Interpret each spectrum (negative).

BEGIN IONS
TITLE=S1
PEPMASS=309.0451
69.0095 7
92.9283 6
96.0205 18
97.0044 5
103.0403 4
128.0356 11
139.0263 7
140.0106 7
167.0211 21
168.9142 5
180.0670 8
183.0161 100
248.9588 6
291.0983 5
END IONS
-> No formula scored well. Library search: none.

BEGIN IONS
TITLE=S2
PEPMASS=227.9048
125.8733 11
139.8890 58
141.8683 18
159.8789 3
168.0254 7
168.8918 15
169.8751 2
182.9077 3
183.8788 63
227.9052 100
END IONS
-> Likely inorganic or metal-containing ion.

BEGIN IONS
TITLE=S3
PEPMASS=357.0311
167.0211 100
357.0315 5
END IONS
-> Best ion formula, uncertain: C10H6N8NaO6-. This ion alone may not settle the call.

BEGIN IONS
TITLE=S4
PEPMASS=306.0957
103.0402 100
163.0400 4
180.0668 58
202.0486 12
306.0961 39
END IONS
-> Tentative formulas, best first: C11H20N3O3S2- (score 0.09, explains 86%). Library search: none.

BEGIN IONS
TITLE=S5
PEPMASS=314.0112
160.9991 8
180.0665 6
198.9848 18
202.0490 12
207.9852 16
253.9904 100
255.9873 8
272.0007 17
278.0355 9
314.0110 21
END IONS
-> Precursor loses C2H2O to 272.0007, C2H4O2 to 253.9904. No formula scored well. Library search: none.

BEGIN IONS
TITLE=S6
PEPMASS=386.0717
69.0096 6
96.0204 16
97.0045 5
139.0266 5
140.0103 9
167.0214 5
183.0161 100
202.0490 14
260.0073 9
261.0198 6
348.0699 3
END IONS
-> No formula scored well. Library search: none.

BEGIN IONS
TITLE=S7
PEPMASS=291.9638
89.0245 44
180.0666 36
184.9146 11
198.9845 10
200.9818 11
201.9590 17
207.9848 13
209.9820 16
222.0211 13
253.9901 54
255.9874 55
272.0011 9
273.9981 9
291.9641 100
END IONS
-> Precursor loses HCl to 255.9874. No formula scored well. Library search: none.

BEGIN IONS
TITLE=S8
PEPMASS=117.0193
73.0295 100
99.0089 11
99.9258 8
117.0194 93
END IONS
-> Precursor loses H2O to 99.0089, CO2 to 73.0295. Likely Succinic acid, O=C(O)CCC(=O)O (C4H6O4, [M-H]-).
Ranked candidates for C4H6O4 [M-H]-: 0.74 Succinic acid, O=C(O)CCC(=O)O; 0.26 something else

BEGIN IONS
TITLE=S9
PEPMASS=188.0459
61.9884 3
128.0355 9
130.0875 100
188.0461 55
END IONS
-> No formula scored well. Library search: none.

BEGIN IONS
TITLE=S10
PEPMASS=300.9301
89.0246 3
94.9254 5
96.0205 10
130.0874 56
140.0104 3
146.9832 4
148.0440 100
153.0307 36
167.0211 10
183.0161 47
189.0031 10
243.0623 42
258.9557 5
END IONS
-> No formula scored well. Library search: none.

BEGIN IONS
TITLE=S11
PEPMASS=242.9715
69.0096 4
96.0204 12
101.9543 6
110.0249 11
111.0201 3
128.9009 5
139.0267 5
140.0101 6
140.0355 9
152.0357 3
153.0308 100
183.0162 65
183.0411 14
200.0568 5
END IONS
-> No formula scored well. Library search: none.

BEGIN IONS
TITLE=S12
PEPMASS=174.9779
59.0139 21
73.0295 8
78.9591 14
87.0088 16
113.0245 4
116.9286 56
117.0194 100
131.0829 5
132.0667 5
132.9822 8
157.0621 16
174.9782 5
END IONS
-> No formula scored well. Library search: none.

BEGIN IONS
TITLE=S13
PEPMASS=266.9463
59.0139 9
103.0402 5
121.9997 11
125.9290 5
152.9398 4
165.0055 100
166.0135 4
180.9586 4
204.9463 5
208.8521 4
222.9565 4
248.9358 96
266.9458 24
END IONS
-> Precursor loses H2O to 248.9358. No formula scored well. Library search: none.

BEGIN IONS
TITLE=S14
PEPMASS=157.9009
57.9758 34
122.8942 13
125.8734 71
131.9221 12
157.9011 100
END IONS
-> Likely inorganic or metal-containing ion.

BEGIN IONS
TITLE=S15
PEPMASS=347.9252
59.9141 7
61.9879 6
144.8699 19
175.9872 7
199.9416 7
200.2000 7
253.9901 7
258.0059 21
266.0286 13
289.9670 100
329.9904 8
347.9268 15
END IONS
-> Likely inorganic or metal-containing ion.

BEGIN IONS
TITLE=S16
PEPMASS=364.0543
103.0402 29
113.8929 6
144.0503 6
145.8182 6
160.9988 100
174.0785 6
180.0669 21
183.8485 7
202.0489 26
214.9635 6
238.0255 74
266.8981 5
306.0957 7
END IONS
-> No formula scored well. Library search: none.

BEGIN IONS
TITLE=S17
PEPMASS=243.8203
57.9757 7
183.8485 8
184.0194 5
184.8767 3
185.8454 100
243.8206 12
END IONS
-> Likely inorganic or metal-containing ion.

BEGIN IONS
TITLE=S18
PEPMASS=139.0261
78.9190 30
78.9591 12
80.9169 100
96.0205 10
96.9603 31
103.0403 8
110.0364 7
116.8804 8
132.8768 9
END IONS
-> Likely inorganic or metal-containing ion.

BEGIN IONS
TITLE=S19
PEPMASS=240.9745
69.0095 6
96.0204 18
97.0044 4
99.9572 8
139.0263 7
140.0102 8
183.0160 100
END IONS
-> No formula scored well. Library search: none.

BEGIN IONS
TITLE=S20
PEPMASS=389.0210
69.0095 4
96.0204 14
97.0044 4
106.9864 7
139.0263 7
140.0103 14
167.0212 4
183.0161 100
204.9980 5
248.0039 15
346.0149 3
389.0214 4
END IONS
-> Tentative formulas, best first: C15H11N4O5P2- (score 0.10, explains 95%). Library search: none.

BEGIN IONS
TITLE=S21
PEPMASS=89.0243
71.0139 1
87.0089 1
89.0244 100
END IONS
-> Precursor loses H2O to 71.0139. Best ion formula, uncertain: C3H5O3-. This ion alone may not settle the call.

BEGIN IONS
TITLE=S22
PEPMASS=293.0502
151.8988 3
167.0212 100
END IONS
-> Tentative formulas, best first: C9H8F3N4O4- (score 0.36, explains 81%). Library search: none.

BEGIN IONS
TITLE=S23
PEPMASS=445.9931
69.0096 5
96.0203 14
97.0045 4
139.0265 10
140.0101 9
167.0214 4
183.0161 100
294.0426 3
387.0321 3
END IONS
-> No formula scored well. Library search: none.

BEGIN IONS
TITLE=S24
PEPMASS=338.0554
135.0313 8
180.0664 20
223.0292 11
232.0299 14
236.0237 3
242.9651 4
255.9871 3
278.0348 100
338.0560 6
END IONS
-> Precursor loses C2H4O2 to 278.0348. No formula scored well. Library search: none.

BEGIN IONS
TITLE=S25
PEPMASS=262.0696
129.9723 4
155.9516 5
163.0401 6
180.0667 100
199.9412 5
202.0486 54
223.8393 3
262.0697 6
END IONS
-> Precursor loses C2H4O2 to 202.0486. Tentative formulas, best first: C11H11F3NO3- (score 0.37, explains 69%). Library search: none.

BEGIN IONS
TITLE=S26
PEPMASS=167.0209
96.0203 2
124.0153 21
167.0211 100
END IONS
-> Precursor loses HNCO to 124.0153. Likely formula C5H4N4O3 ([M-H]-, ion C5H3N4O3-).
Ranked candidates for C5H4N4O3 [M-H]-: 0.22 Uric acid, O=c1[nH]c(=O)c2[nH]c(O)nc2[nH]1; 0.78 something else

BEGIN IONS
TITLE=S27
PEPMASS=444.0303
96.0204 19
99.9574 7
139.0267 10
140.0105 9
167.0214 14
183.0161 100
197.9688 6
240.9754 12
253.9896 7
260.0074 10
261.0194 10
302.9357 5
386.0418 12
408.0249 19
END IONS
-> No formula scored well. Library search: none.

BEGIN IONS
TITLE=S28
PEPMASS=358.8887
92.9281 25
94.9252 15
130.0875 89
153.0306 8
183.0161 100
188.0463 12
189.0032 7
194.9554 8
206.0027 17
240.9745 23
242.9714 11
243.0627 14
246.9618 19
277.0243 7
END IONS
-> No formula scored well. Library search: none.

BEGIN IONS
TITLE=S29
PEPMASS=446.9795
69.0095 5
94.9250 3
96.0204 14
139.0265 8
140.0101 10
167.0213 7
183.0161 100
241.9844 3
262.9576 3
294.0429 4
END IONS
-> No formula scored well. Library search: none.
